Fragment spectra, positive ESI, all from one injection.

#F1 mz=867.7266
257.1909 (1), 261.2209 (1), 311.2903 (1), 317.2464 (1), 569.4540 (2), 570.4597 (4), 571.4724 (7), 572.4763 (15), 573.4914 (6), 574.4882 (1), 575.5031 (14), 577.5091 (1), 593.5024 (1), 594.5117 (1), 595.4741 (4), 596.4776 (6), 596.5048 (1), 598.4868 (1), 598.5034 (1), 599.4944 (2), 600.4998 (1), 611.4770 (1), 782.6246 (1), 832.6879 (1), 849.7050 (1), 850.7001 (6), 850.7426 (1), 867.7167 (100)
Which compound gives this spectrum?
Ion formula C55H96NO6+; adduct and structure open. What was isolated is the M+1 isotope of that ion. tR 573 s.

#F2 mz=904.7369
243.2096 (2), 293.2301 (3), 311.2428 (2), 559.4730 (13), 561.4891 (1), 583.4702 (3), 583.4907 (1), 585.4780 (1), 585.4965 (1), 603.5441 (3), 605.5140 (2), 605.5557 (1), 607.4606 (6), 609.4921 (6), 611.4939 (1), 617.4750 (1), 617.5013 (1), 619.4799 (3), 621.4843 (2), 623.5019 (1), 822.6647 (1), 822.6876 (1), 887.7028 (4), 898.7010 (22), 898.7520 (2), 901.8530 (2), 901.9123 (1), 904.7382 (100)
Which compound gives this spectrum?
Best ion formula, uncertain: C58H98NO6+. tR 584 s.

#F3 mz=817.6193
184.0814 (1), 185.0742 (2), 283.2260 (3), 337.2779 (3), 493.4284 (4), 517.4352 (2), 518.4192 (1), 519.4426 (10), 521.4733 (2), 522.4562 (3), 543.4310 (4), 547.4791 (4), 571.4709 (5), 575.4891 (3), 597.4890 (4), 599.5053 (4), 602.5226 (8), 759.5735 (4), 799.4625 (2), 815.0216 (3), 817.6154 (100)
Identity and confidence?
Tentatively the lipid SM 41:4;O2 (C46H87N2O6P, [M+Na]+). This ion alone may not settle the call. tR 571 s.
Peaks:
m/z 817.6154 precursor
m/z 547.4791 C32H64N2NaO3+
m/z 521.4733 C37H61O+

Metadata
Species: Homo sapiens
Method: QTOF positive mode
Material: plasma
Title: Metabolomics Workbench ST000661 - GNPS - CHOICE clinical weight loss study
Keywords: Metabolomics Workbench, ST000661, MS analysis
